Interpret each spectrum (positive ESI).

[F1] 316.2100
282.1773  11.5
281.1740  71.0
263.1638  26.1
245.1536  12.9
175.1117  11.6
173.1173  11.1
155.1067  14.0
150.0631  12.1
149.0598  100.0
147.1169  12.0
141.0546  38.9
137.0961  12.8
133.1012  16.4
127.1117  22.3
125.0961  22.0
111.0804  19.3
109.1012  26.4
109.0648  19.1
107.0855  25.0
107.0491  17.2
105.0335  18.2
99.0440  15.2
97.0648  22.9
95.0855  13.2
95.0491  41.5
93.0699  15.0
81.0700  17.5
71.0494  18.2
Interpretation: Ion C16H30NO5+, likely [M+NH4]+ of C16H26O5; structure open. (p = 0.74). RT 146 s.
Peak formulas, by exact mass: m/z 281.1740 C16H25O4+ (loss of H2O + NH3); m/z 263.1638 C16H23O3+ (loss of 2 H2O + NH3); m/z 245.1536 C16H21O2+ (loss of H9NO3); m/z 173.1173 C9H17O3+ (loss of C7H13NO2); m/z 155.1067 C9H15O2+ (loss of C7H15NO3); m/z 149.0598 C9H9O2+ (loss of C7H21NO3); m/z 147.1169 C11H15+ (loss of C5H15NO5); m/z 141.0546 C7H9O3+ (loss of C9H21NO2); m/z 137.0961 C9H13O+ (loss of C7H17NO4); m/z 127.1117 C8H15O+ (loss of C8H15NO4); m/z 111.0804 C7H11O+; m/z 109.1012 C8H13+; m/z 109.0648 C7H9O+; m/z 107.0855 C8H11+; m/z 107.0491 C7H7O+; m/z 105.0335 C7H5O+; m/z 99.0440 C5H7O2+; m/z 97.0648 C6H9O+; m/z 95.0855 C7H11+; m/z 95.0491 C6H7O+; m/z 93.0699 C7H9+; m/z 81.0700 C6H9+; m/z 71.0494 C4H7O+

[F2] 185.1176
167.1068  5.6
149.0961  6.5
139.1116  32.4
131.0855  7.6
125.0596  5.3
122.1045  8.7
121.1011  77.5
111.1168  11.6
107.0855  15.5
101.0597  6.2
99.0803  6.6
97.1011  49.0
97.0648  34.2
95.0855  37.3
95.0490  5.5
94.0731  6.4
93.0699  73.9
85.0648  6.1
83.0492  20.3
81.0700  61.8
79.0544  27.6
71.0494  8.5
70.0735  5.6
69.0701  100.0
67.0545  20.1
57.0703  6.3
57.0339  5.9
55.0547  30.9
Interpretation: Ion C10H17O3+, likely [M+H]+ of C10H16O3; structure open. (p = 0.79). RT 153 s.
Candidates, with the chance of each: Sebacic acid, O=C(O)CCCCCCCCC(=O)O as [M+H-H2O]+: 0.18; oxacycloundecane-2,11-dione, O=C1CCCCCCCCC(=O)O1 as [M+H]+: 0.03; something else: 0.79
Peak formulas, by exact mass: m/z 167.1068 C10H15O2+ (loss of H2O); m/z 139.1116 C9H15O+ (loss of CH2O2); m/z 131.0855 C10H11+ (loss of 3 H2O); m/z 125.0596 C7H9O2+ (loss of C3H8O); m/z 111.1168 C8H15+ (loss of C2H2O3); m/z 107.0855 C8H11+ (loss of C2H6O3); m/z 101.0597 C5H9O2+ (loss of C5H8O); m/z 99.0803 C6H11O+ (loss of C4H6O2); m/z 97.1011 C7H13+ (loss of C3H4O3); m/z 97.0648 C6H9O+ (loss of C4H8O2); m/z 95.0855 C7H11+ (loss of C3H6O3); m/z 95.0490 C6H7O+ (loss of C4H10O2); m/z 93.0699 C7H9+ (loss of C3H8O3); m/z 85.0648 C5H9O+ (loss of C5H8O2); m/z 83.0492 C5H7O+ (loss of C5H10O2); m/z 81.0700 C6H9+ (loss of C4H8O3); m/z 79.0544 C6H7+ (loss of C4H10O3); m/z 71.0494 C4H7O+ (loss of C6H10O2); m/z 69.0701 C5H9+ (loss of C5H8O3); m/z 67.0545 C5H7+ (loss of C5H10O3); m/z 57.0703 C4H9+ (loss of C6H8O3); m/z 57.0339 C3H5O+ (loss of C7H12O2); m/z 55.0547 C4H7+ (loss of C6H10O3)

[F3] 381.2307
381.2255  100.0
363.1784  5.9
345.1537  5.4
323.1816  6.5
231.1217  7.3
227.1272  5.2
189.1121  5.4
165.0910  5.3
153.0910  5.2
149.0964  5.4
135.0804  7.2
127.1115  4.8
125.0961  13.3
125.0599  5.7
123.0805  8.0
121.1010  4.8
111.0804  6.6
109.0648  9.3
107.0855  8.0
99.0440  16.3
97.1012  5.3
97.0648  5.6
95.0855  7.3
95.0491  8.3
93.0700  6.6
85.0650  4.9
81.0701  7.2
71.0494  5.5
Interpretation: Best ion formula, uncertain: C21H33O6+. (p = 0.74). RT 148 s.
Peak formulas, by exact mass: m/z 381.2255 precursor; m/z 231.1217 C11H19O5+ (loss of C10H14O); m/z 227.1272 C12H19O4+ (loss of C9H14O2); m/z 189.1121 C9H17O4+ (loss of C12H16O2); m/z 165.0910 C10H13O2+; m/z 153.0910 C9H13O2+; m/z 127.1115 C8H15O+; m/z 125.0599 C7H9O2+; m/z 111.0804 C7H11O+; m/z 109.0648 C7H9O+; m/z 107.0855 C8H11+; m/z 99.0440 C5H7O2+; m/z 97.1012 C7H13+; m/z 97.0648 C6H9O+; m/z 95.0855 C7H11+; m/z 95.0491 C6H7O+; m/z 93.0700 C7H9+; m/z 85.0650 C5H9O+; m/z 81.0701 C6H9+; m/z 71.0494 C4H7O+

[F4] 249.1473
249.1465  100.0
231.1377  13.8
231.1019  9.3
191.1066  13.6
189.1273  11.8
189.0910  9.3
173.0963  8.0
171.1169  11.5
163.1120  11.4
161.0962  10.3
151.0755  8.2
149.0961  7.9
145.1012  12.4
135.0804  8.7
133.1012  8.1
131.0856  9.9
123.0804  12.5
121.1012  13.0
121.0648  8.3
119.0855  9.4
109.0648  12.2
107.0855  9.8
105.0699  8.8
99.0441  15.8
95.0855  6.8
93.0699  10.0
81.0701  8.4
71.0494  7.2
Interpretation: The ion is C15H21O3+. A better scan would help confirm this. (p = 0.98). RT 150 s.
Peak formulas, by exact mass: m/z 249.1465 precursor; m/z 231.1377 C15H19O2+ (loss of H2O); m/z 191.1066 C12H15O2+ (loss of C3H6O); m/z 189.1273 C13H17O+ (loss of C2H4O2); m/z 189.0910 C12H13O2+ (loss of C3H8O); m/z 173.0963 C12H13O+ (loss of C3H8O2); m/z 171.1169 C13H15+ (loss of C2H6O3); m/z 163.1120 C11H15O+ (loss of C4H6O2); m/z 161.0962 C11H13O+ (loss of C4H8O2); m/z 151.0755 C9H11O2+ (loss of C6H10O); m/z 145.1012 C11H13+ (loss of C4H8O3); m/z 131.0856 C10H11+ (loss of C5H10O3); m/z 121.0648 C8H9O+ (loss of C7H12O2); m/z 119.0855 C9H11+ (loss of C6H10O3); m/z 109.0648 C7H9O+ (loss of C8H12O2); m/z 107.0855 C8H11+ (loss of C7H10O3); m/z 105.0699 C8H9+ (loss of C7H12O3); m/z 99.0441 C5H7O2+ (loss of C10H14O); m/z 95.0855 C7H11+ (loss of C8H10O3); m/z 93.0699 C7H9+ (loss of C8H12O3); m/z 81.0701 C6H9+ (loss of C9H12O3); m/z 71.0494 C4H7O+ (loss of C11H14O2)

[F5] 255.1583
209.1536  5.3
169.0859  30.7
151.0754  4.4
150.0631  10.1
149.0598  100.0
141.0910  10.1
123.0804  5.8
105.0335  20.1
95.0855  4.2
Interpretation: Ion C14H23O4+, likely [M+H]+ of C14H22O4; structure open. Much of the strong signal is not assigned to this ion. RT 150 s.

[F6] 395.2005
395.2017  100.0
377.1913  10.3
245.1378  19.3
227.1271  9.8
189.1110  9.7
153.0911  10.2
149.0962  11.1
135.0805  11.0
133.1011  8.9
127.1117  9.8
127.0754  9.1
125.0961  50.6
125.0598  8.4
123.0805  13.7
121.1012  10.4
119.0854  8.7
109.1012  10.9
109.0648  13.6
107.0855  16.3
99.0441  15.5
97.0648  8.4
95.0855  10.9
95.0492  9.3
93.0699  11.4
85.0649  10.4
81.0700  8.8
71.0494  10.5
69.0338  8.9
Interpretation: Best ion formula, uncertain: C19H32NaO7+. Another ion of the same compound would help confirm this. (p = 0.53). RT 150 s.
Peak formulas, by exact mass: m/z 395.2017 precursor; m/z 377.1913 C19H30NaO6+ (loss of H2O); m/z 189.1110 C9H17O4+; m/z 153.0911 C9H13O2+; m/z 127.1117 C8H15O+; m/z 127.0754 C7H11O2+; m/z 125.0598 C7H9O2+; m/z 119.0854 C9H11+; m/z 109.1012 C8H13+; m/z 109.0648 C7H9O+; m/z 107.0855 C8H11+; m/z 99.0441 C5H7O2+; m/z 97.0648 C6H9O+; m/z 95.0855 C7H11+; m/z 95.0492 C6H7O+; m/z 93.0699 C7H9+; m/z 85.0649 C5H9O+; m/z 81.0700 C6H9+; m/z 71.0494 C4H7O+; m/z 69.0338 C4H5O+

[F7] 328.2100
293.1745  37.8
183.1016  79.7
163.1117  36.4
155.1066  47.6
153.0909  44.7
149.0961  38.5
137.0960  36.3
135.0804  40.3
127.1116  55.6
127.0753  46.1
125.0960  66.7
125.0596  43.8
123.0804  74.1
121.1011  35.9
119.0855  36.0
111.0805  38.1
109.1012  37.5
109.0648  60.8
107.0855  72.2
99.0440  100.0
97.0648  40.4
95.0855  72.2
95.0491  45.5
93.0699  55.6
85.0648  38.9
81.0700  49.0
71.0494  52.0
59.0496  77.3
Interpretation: Best ion formula, uncertain: C17H30NO5+. (p = 0.70). RT 150 s.
Peak formulas, by exact mass: m/z 293.1745 C17H25O4+ (loss of H2O + NH3); m/z 183.1016 C10H15O3+ (loss of C7H15NO2); m/z 163.1117 C11H15O+ (loss of C6H15NO4); m/z 155.1066 C9H15O2+ (loss of C8H15NO3); m/z 153.0909 C9H13O2+ (loss of C8H17NO3); m/z 137.0960 C9H13O+ (loss of C8H17NO4); m/z 127.1116 C8H15O+; m/z 127.0753 C7H11O2+; m/z 125.0596 C7H9O2+; m/z 119.0855 C9H11+; m/z 111.0805 C7H11O+; m/z 109.1012 C8H13+; m/z 109.0648 C7H9O+; m/z 107.0855 C8H11+; m/z 99.0440 C5H7O2+; m/z 97.0648 C6H9O+; m/z 95.0855 C7H11+; m/z 95.0491 C6H7O+; m/z 93.0699 C7H9+; m/z 85.0648 C5H9O+; m/z 81.0700 C6H9+; m/z 71.0494 C4H7O+; m/z 59.0496 C3H7O+

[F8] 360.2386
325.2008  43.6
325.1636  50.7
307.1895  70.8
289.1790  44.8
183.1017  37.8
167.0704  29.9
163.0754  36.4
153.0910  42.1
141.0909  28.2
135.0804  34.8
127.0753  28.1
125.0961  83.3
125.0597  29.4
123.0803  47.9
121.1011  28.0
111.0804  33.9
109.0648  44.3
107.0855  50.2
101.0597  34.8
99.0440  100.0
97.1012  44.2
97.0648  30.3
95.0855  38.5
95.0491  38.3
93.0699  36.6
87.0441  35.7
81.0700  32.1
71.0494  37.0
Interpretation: Ion C18H34NO6+, likely [M+NH4]+ of C18H30O6; structure open. (p = 0.80). RT 151 s.
Peak formulas, by exact mass: m/z 325.2008 C18H29O5+ (loss of H2O + NH3); m/z 307.1895 C18H27O4+ (loss of 2 H2O + NH3); m/z 289.1790 C18H25O3+ (loss of H9NO3); m/z 183.1017 C10H15O3+ (loss of C8H19NO3); m/z 167.0704 C9H11O3+ (loss of C9H23NO3); m/z 163.0754 C10H11O2+ (loss of C8H23NO4); m/z 153.0910 C9H13O2+; m/z 141.0909 C8H13O2+; m/z 127.0753 C7H11O2+; m/z 125.0597 C7H9O2+; m/z 111.0804 C7H11O+; m/z 109.0648 C7H9O+; m/z 107.0855 C8H11+; m/z 101.0597 C5H9O2+; m/z 99.0440 C5H7O2+; m/z 97.1012 C7H13+; m/z 97.0648 C6H9O+; m/z 95.0855 C7H11+; m/z 95.0491 C6H7O+; m/z 93.0699 C7H9+; m/z 87.0441 C4H7O2+; m/z 81.0700 C6H9+; m/z 71.0494 C4H7O+

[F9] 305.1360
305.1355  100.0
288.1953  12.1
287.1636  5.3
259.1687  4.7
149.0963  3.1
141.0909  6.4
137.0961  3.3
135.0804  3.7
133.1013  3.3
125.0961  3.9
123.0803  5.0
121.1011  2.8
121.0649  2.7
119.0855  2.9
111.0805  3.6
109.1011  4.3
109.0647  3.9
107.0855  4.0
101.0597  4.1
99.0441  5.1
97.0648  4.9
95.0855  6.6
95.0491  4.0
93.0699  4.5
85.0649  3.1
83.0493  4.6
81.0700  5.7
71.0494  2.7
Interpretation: Ion C15H22NaO5+, likely [M+Na]+ of C15H22O5; structure open. (p = 0.94). RT 147 s.
Peak formulas, by exact mass: m/z 305.1355 precursor; m/z 141.0909 C8H13O2+ (loss of C7H9NaO3); m/z 137.0961 C9H13O+ (loss of C6H9NaO4); m/z 121.0649 C8H9O+ (loss of C7H13NaO4); m/z 119.0855 C9H11+ (loss of C6H11NaO5); m/z 111.0805 C7H11O+ (loss of C8H11NaO4); m/z 109.1011 C8H13+ (loss of C7H9NaO5); m/z 109.0647 C7H9O+ (loss of C8H13NaO4); m/z 107.0855 C8H11+ (loss of C7H11NaO5); m/z 101.0597 C5H9O2+; m/z 99.0441 C5H7O2+; m/z 97.0648 C6H9O+; m/z 95.0855 C7H11+; m/z 95.0491 C6H7O+; m/z 93.0699 C7H9+; m/z 85.0649 C5H9O+; m/z 83.0493 C5H7O+; m/z 81.0700 C6H9+; m/z 71.0494 C4H7O+

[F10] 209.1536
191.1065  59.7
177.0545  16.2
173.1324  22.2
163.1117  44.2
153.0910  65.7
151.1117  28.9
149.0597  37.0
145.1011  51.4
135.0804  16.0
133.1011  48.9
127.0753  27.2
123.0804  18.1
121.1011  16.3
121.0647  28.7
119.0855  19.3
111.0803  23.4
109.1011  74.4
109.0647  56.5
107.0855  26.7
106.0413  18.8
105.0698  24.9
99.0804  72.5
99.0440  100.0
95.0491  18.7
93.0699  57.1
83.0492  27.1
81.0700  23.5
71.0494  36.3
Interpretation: Ion C13H21O2+, likely [M+H]+ of C13H20O2; structure open. (p = 0.81). RT 150 s.
Peak formulas, by exact mass: m/z 173.1324 C13H17+ (loss of 2 H2O); m/z 163.1117 C11H15O+ (loss of C2H6O); m/z 153.0910 C9H13O2+ (loss of C4H8); m/z 151.1117 C10H15O+ (loss of C3H6O); m/z 145.1011 C11H13+ (loss of C2H8O2); m/z 127.0753 C7H11O2+ (loss of C6H10); m/z 121.0647 C8H9O+ (loss of C5H12O); m/z 119.0855 C9H11+ (loss of C4H10O2); m/z 111.0803 C7H11O+ (loss of C6H10O); m/z 109.1011 C8H13+ (loss of C5H8O2); m/z 109.0647 C7H9O+ (loss of C6H12O); m/z 107.0855 C8H11+ (loss of C5H10O2); m/z 105.0698 C8H9+ (loss of C5H12O2); m/z 99.0804 C6H11O+ (loss of C7H10O); m/z 99.0440 C5H7O2+ (loss of C8H14); m/z 95.0491 C6H7O+ (loss of C7H14O); m/z 93.0699 C7H9+ (loss of C6H12O2); m/z 83.0492 C5H7O+ (loss of C8H14O); m/z 81.0700 C6H9+ (loss of C7H12O2); m/z 71.0494 C4H7O+ (loss of C9H14O)

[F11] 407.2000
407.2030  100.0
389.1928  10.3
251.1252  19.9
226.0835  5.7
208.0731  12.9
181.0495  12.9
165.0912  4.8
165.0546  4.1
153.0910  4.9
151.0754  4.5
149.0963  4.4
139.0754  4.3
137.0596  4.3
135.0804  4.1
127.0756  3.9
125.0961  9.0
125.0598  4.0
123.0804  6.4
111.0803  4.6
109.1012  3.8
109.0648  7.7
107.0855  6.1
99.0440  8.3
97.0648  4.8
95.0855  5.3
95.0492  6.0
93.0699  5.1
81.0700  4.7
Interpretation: Ion C20H32NaO7+, likely [M+Na]+ of C20H32O7; structure open. (p = 0.80). RT 152 s.
Peak formulas, by exact mass: m/z 407.2030 precursor; m/z 389.1928 C20H30NaO6+ (loss of H2O); m/z 251.1252 C12H20NaO4+ (loss of C8H12O3); m/z 181.0495 C9H9O4+; m/z 165.0912 C10H13O2+; m/z 165.0546 C9H9O3+; m/z 153.0910 C9H13O2+; m/z 151.0754 C9H11O2+; m/z 139.0754 C8H11O2+; m/z 137.0596 C8H9O2+; m/z 127.0756 C7H11O2+; m/z 125.0598 C7H9O2+; m/z 111.0803 C7H11O+; m/z 109.1012 C8H13+; m/z 109.0648 C7H9O+; m/z 107.0855 C8H11+; m/z 99.0440 C5H7O2+; m/z 97.0648 C6H9O+; m/z 95.0855 C7H11+; m/z 95.0492 C6H7O+; m/z 93.0699 C7H9+; m/z 81.0700 C6H9+

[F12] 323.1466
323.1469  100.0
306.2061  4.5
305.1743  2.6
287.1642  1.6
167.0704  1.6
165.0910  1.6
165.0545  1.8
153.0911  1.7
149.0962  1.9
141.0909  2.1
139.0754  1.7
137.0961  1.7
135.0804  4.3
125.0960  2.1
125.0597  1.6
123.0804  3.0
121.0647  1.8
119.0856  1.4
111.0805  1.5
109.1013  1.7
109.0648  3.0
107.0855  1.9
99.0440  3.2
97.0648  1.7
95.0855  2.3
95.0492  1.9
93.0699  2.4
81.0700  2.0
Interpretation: The ion is C15H24NaO6+. Another ion of the same compound would help confirm this. (p = 0.97). RT 150 s.
Peak formulas, by exact mass: m/z 323.1469 precursor; m/z 167.0704 C9H11O3+ (loss of C6H13NaO3); m/z 165.0910 C10H13O2+ (loss of C5H11NaO4); m/z 165.0545 C9H9O3+ (loss of C6H15NaO3); m/z 153.0911 C9H13O2+ (loss of C6H11NaO4); m/z 141.0909 C8H13O2+ (loss of C7H11NaO4); m/z 139.0754 C8H11O2+ (loss of C7H13NaO4); m/z 137.0961 C9H13O+ (loss of C6H11NaO5); m/z 125.0597 C7H9O2+ (loss of C8H15NaO4); m/z 121.0647 C8H9O+; m/z 119.0856 C9H11+; m/z 111.0805 C7H11O+; m/z 109.1013 C8H13+; m/z 109.0648 C7H9O+; m/z 107.0855 C8H11+; m/z 99.0440 C5H7O2+; m/z 97.0648 C6H9O+; m/z 95.0855 C7H11+; m/z 95.0492 C6H7O+; m/z 93.0699 C7H9+; m/z 81.0700 C6H9+

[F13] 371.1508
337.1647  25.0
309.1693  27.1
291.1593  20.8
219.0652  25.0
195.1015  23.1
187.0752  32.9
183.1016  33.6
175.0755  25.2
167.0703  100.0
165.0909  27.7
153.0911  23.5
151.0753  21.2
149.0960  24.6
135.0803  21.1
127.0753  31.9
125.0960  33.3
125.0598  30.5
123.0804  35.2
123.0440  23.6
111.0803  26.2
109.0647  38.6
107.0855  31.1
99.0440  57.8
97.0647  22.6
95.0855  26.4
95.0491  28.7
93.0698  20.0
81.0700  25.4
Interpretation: Best ion formula, uncertain: C21H23O6+. A better scan would help confirm this. (p = 0.85). RT 147 s.
Candidates for C21H24O7 [M+H-H2O]+, with the chance of each: Simulanol, COc1cc(C2Oc3c(OC)cc(C=CCO)cc3C2CO)cc(OC)c1O: 0.14; something else: 0.86
Peak formulas, by exact mass: m/z 219.0652 C12H11O4+ (loss of C9H12O2); m/z 195.1015 C11H15O3+ (loss of C10H8O3); m/z 187.0752 C12H11O2+ (loss of C9H12O4); m/z 183.1016 C10H15O3+ (loss of C11H8O3); m/z 175.0755 C11H11O2+ (loss of C10H12O4); m/z 167.0703 C9H11O3+; m/z 165.0909 C10H13O2+; m/z 153.0911 C9H13O2+; m/z 151.0753 C9H11O2+; m/z 127.0753 C7H11O2+; m/z 125.0598 C7H9O2+; m/z 123.0440 C7H7O2+; m/z 111.0803 C7H11O+; m/z 109.0647 C7H9O+; m/z 107.0855 C8H11+; m/z 99.0440 C5H7O2+; m/z 97.0647 C6H9O+; m/z 95.0855 C7H11+; m/z 95.0491 C6H7O+; m/z 93.0698 C7H9+; m/z 81.0700 C6H9+

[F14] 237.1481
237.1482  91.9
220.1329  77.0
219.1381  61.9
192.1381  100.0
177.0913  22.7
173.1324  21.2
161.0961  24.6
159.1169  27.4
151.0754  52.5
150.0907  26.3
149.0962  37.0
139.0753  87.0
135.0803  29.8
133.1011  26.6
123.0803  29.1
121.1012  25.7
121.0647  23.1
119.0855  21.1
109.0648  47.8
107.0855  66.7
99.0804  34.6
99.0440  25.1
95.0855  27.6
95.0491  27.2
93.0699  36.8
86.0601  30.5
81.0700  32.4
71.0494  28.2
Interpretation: Ion C14H21O3+, likely [M+H]+ of C14H20O3; structure open. (p = 0.86). RT 152 s.
Peak formulas, by exact mass: m/z 237.1482 precursor; m/z 219.1381 C14H19O2+ (loss of H2O); m/z 177.0913 C11H13O2+ (loss of C3H8O); m/z 173.1324 C13H17+ (loss of CH2O2 + H2O); m/z 161.0961 C11H13O+ (loss of C3H8O2); m/z 159.1169 C12H15+ (loss of C2H6O3); m/z 151.0754 C9H11O2+ (loss of C5H10O); m/z 139.0753 C8H11O2+ (loss of C6H10O); m/z 121.0647 C8H9O+ (loss of C6H12O2); m/z 119.0855 C9H11+ (loss of C5H10O3); m/z 109.0648 C7H9O+ (loss of C7H12O2); m/z 107.0855 C8H11+ (loss of C6H10O3); m/z 99.0804 C6H11O+ (loss of C8H10O2); m/z 99.0440 C5H7O2+ (loss of C9H14O); m/z 95.0855 C7H11+ (loss of C7H10O3); m/z 95.0491 C6H7O+ (loss of C8H14O2); m/z 93.0699 C7H9+ (loss of C7H12O3); m/z 81.0700 C6H9+ (loss of C8H12O3); m/z 71.0494 C4H7O+ (loss of C10H14O2)

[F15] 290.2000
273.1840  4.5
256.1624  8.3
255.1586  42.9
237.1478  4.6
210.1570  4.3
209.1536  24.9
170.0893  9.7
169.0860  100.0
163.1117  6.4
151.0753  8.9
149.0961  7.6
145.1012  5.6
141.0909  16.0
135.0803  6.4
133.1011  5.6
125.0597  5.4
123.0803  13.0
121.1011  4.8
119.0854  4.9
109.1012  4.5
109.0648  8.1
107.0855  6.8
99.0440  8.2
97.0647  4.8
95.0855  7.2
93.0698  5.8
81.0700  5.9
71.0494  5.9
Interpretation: Fragments with one fitting formula: 95.0855 C7H11+, 81.0700 C6H9+. RT 149 s.

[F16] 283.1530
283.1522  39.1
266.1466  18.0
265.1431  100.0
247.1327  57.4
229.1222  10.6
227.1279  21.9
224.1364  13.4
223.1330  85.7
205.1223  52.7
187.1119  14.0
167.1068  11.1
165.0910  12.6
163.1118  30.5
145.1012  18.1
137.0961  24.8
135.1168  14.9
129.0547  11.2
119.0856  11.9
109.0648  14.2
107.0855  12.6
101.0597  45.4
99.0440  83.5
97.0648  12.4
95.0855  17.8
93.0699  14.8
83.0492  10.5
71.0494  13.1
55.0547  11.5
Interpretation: Ion C15H23O5+, likely [M+H]+ of C15H22O5; structure open. (p = 0.82). RT 147 s.
Candidates for C15H22O5 [M+H]+, with the chance of each: artemisinin, CC1CCC2C(C)C(=O)OC3OC4(C)CCC1C32OO4: 0.14; CC1CCC2CC(=O)OC3(C)OC4(C)CCC1C23OO4: 0.07; CC1COC2OC3(C)CCC4C(C)C(=O)CC1C24OO3: 0.04; something else: 0.75
Peak formulas, by exact mass: m/z 283.1522 precursor; m/z 265.1431 C15H21O4+ (loss of H2O); m/z 247.1327 C15H19O3+ (loss of 2 H2O); m/z 229.1222 C15H17O2+ (loss of 3 H2O); m/z 227.1279 C12H19O4+ (loss of C3H4O); m/z 223.1330 C13H19O3+ (loss of C2H4O2); m/z 205.1223 C13H17O2+ (loss of C2H6O3); m/z 187.1119 C13H15O+ (loss of C2H8O4); m/z 167.1068 C10H15O2+ (loss of C5H8O3); m/z 165.0910 C10H13O2+ (loss of C5H10O3); m/z 163.1118 C11H15O+ (loss of C4H8O4); m/z 145.1012 C11H13+ (loss of C4H10O5); m/z 137.0961 C9H13O+ (loss of C6H10O4); m/z 135.1168 C10H15+ (loss of C5H8O5); m/z 129.0547 C6H9O3+ (loss of C9H14O2); m/z 119.0856 C9H11+ (loss of C6H12O5); m/z 109.0648 C7H9O+ (loss of C8H14O4); m/z 107.0855 C8H11+ (loss of C7H12O5); m/z 101.0597 C5H9O2+ (loss of C10H14O3); m/z 99.0440 C5H7O2+ (loss of C10H16O3); m/z 97.0648 C6H9O+ (loss of C9H14O4); m/z 95.0855 C7H11+ (loss of C8H12O5); m/z 93.0699 C7H9+ (loss of C8H14O5); m/z 83.0492 C5H7O+; m/z 71.0494 C4H7O+; m/z 55.0547 C4H7+

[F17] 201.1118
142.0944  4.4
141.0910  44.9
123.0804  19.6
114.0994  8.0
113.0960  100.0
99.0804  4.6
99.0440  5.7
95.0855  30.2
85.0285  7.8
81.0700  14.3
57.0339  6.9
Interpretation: Ion C10H17O4+, likely [M+H]+ of C10H16O4; structure open. (p = 0.87). RT 148 s.
Peak formulas, by exact mass: m/z 141.0910 C8H13O2+ (loss of C2H4O2); m/z 113.0960 C7H13O+ (loss of C3H4O3); m/z 99.0804 C6H11O+ (loss of C4H6O3); m/z 99.0440 C5H7O2+ (loss of C5H10O2); m/z 95.0855 C7H11+ (loss of C3H6O4); m/z 85.0285 C4H5O2+ (loss of C6H12O2); m/z 81.0700 C6H9+ (loss of C4H8O4); m/z 57.0339 C3H5O+ (loss of C7H12O3)

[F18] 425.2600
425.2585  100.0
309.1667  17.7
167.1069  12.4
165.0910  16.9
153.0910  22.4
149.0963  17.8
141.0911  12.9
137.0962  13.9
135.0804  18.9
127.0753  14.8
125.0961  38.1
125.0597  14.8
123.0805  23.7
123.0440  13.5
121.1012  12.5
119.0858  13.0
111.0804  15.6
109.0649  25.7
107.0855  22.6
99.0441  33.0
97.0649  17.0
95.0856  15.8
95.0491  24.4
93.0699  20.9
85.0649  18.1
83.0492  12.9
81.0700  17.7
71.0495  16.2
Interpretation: Fragments with one fitting formula: 119.0858 C9H11+, 107.0855 C8H11+, 95.0856 C7H11+, 93.0699 C7H9+, 81.0700 C6H9+. RT 152 s.

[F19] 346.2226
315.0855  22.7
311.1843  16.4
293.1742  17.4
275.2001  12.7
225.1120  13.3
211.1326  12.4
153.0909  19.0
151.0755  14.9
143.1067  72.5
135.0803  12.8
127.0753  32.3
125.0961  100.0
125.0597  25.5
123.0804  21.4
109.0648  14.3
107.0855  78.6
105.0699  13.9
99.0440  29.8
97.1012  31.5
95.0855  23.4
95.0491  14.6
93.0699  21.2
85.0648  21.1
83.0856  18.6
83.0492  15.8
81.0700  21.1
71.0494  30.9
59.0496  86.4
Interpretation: Ion C17H32NO6+, likely [M+NH4]+ of C17H28O6; structure open. (p = 0.84). RT 148 s.
Peak formulas, by exact mass: m/z 311.1843 C17H27O5+ (loss of H2O + NH3); m/z 293.1742 C17H25O4+ (loss of 2 H2O + NH3); m/z 211.1326 C12H19O3+ (loss of C5H13NO3); m/z 153.0909 C9H13O2+ (loss of C8H19NO4); m/z 151.0755 C9H11O2+ (loss of C8H21NO4); m/z 143.1067 C8H15O2+; m/z 127.0753 C7H11O2+; m/z 125.0597 C7H9O2+; m/z 109.0648 C7H9O+; m/z 107.0855 C8H11+; m/z 105.0699 C8H9+; m/z 99.0440 C5H7O2+; m/z 97.1012 C7H13+; m/z 95.0855 C7H11+; m/z 95.0491 C6H7O+; m/z 93.0699 C7H9+; m/z 85.0648 C5H9O+; m/z 83.0856 C6H11+; m/z 83.0492 C5H7O+; m/z 81.0700 C6H9+; m/z 71.0494 C4H7O+; m/z 59.0496 C3H7O+

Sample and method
Sample origin: Homo sapiens
MS platform: Q Exactive
Sample: material: oral cavity swab; method: C18 reverse phase, positive ESI, Q Exactive; extract: ethanol-water (9:1); time: day 3
MassIVE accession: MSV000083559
